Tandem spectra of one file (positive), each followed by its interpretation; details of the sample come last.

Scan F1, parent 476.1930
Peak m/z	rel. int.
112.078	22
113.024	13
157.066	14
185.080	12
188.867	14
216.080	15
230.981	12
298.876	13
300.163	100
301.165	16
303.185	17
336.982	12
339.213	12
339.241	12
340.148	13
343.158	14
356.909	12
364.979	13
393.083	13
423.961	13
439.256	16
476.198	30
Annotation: Ion formula probably C24H30NO9+. A better scan would help confirm this. Retention 4.0 min.

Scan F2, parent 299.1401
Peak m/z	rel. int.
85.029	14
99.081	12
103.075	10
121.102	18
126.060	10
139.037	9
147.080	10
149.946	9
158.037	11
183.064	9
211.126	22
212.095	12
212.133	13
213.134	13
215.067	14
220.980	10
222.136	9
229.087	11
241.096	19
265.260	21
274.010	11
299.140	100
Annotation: Ion formula probably C17H19N2O3+. A better scan would help confirm this. Retention 4.0 min.

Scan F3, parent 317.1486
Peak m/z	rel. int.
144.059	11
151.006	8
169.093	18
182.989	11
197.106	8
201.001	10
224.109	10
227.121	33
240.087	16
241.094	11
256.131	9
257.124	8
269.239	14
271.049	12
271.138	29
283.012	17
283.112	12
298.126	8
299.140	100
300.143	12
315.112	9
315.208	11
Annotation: Ion formula probably C17H21N2O4+. A better scan would help confirm this. Some main peaks are unassigned, so the spectrum may be mixed. Retention 4.1 min.

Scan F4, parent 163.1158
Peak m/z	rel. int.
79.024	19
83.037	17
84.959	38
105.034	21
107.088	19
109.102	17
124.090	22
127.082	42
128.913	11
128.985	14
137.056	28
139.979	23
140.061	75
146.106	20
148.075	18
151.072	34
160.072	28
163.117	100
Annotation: Ion formula probably C8H19OS+. A better scan would help confirm this. Some main peaks are unassigned, so the spectrum may be mixed. Retention 4.1 min.

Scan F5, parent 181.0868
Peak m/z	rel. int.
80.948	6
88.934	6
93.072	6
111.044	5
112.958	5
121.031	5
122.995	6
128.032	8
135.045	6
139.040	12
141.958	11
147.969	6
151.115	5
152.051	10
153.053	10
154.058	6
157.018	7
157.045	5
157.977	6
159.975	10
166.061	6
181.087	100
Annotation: Ion formula probably C10H13O3+. Retention 4.5 min.

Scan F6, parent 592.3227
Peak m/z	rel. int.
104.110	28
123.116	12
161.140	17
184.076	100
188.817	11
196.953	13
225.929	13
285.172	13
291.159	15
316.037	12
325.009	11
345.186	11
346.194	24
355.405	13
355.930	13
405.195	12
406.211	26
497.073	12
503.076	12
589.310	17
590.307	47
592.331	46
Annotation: Ion formula probably C28H51NO10P+. A better scan would help confirm this. Retention 4.5 min.

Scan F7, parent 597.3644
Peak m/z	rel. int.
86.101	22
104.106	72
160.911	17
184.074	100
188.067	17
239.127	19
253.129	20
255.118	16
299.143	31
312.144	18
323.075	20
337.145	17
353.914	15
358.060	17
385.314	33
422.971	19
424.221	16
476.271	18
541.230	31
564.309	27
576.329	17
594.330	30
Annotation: No formula scored well. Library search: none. Retention 4.7 min.

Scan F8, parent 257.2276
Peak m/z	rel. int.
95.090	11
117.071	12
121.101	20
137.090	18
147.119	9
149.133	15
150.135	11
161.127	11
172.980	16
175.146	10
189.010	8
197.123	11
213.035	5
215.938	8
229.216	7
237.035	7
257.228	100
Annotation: Ion formula probably C19H29+. A better scan would help confirm this. Retention 4.7 min.

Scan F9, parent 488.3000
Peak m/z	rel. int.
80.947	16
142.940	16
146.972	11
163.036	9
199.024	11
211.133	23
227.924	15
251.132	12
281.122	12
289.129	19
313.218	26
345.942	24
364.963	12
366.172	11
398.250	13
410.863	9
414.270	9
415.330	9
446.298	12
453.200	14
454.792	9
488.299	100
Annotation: Ion formula C26H43NNaO6+; adduct and structure open. A better scan would help confirm this. Retention 4.8 min.

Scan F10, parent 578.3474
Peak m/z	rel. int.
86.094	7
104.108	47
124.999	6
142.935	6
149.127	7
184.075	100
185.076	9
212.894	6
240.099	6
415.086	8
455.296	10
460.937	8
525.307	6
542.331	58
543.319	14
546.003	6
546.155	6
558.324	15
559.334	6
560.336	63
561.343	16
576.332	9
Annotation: Probably PC 20:2;O, C28H52NO9P, as [M+H]+. Retention 4.8 min.
Peak assignments: 104.108 C5H14NO+; 184.075 C5H15NO4P+; 455.296 C25H44O5P+; 560.336 C28H51NO8P+; 561.343 C28H52NO8P+•

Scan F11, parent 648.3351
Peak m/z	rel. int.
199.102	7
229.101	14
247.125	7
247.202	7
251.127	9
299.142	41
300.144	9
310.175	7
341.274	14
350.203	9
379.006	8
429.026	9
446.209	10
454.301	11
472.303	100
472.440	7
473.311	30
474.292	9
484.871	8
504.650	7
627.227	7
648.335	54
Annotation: Ion C32H51NNaO11+, likely [M+Na]+ of C32H51NO11; structure open. A better scan would help confirm this. Retention 4.9 min.
Peak assignments: 251.127 C12H20NaO4+; 341.274 C23H35NO+•; 454.301 C21H44NO9+; 474.292 C20H44NO11+; 648.335 C32H51NNaO11+ precursor

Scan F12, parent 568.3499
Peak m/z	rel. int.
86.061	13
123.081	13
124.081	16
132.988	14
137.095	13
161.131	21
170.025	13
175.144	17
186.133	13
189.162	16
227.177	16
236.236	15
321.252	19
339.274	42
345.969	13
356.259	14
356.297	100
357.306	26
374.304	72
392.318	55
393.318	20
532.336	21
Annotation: Ion formula probably C30H50NO9+. Retention 4.9 min.
Peak assignments: 86.061 C4H8NO+; 123.081 C8H11O+; 356.259 C23H34NO2+; 356.297 C24H38NO+; 357.306 C24H39NO+•; 392.318 C24H42NO3+; 393.318 C28H41O+

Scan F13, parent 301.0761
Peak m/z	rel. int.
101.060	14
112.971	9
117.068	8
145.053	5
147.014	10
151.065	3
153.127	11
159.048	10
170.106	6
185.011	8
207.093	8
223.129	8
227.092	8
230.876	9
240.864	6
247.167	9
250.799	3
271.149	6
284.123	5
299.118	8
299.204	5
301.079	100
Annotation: Ion formula probably C18H15NaOP+. This ion alone may not settle the call. Retention 5.0 min.

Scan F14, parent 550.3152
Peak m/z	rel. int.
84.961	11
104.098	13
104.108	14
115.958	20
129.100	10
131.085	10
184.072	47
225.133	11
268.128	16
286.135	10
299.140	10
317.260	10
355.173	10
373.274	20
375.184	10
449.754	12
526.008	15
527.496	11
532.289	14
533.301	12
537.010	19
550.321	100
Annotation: By mass alone: 131.085 C10H11+, 104.108 C5H14NO+. Often a marker: 104.108 (choline); isomers are possible. No formula scored well. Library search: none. Retention 5.2 min.

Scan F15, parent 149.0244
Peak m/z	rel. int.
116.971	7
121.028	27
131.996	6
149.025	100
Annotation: Ion formula C8H5O3+; adduct and structure open. A better scan would help confirm this. Retention 5.2 min.

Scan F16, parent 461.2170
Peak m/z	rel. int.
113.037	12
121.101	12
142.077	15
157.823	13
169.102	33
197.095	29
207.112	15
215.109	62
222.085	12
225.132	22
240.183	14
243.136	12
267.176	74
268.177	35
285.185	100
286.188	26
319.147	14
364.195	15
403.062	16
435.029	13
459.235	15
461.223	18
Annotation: Ion formula C25H33O8+; adduct and structure open. Retention 5.2 min.

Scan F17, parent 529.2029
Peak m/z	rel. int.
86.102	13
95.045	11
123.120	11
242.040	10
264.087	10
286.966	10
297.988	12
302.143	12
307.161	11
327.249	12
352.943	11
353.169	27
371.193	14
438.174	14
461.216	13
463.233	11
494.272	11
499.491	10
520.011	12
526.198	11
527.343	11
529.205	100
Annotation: Ion formula probably C26H34NaO10+. A better scan would help confirm this. Retention 5.2 min.

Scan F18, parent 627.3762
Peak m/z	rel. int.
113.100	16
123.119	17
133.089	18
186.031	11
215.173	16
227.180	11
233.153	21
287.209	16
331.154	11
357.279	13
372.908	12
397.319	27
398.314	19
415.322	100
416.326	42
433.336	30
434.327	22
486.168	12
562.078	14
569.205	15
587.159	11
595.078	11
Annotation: Ion formula probably C33H55O11+. A better scan would help confirm this. Retention 5.4 min.

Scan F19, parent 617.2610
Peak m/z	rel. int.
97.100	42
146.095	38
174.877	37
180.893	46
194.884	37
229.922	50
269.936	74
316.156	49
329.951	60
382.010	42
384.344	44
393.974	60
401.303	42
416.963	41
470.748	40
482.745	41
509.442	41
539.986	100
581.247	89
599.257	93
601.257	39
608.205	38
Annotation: Ion formula probably C33H37N4O8+. A better scan would help confirm this. Some main peaks are unassigned, so the spectrum may be mixed. Retention 5.4 min.

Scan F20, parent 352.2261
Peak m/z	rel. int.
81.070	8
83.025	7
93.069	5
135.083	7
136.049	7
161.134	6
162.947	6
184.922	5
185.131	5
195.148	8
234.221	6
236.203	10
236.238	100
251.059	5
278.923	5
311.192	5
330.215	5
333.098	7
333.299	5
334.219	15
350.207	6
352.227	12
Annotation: Ion formula C16H35NO5P+; adduct and structure open. Some main peaks are unassigned, so the spectrum may be mixed. Retention 5.5 min.

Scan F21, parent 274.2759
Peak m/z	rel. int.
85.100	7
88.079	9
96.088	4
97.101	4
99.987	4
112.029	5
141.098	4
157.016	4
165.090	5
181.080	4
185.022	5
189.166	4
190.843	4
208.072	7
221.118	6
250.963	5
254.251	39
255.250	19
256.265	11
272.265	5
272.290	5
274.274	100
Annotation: Ion formula probably C16H36NO2+. A better scan would help confirm this. Retention 5.5 min.

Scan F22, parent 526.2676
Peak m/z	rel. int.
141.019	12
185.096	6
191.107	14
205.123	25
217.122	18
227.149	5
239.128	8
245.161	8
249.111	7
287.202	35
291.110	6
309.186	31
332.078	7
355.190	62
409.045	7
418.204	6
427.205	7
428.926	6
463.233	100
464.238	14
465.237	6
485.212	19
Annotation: Ion formula probably C26H40NO10+. This ion alone may not settle the call. Retention 5.7 min.
Peak assignments: 141.019 C6H5O4+; 185.096 C13H13O+; 191.107 C12H15O2+; 205.123 C13H17O2+; 239.128 C13H19O4+; 287.202 C19H27O2+; 291.110 C12H19O8+; 463.233 C25H35O8+

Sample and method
Organism or sample type: Homo sapiens
Acquired on: maXis 4G
Preparation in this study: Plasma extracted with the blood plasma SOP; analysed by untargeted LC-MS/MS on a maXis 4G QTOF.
Material: blood plasma
Clinical group: healthy
Title: Nobel twin study blood plasma
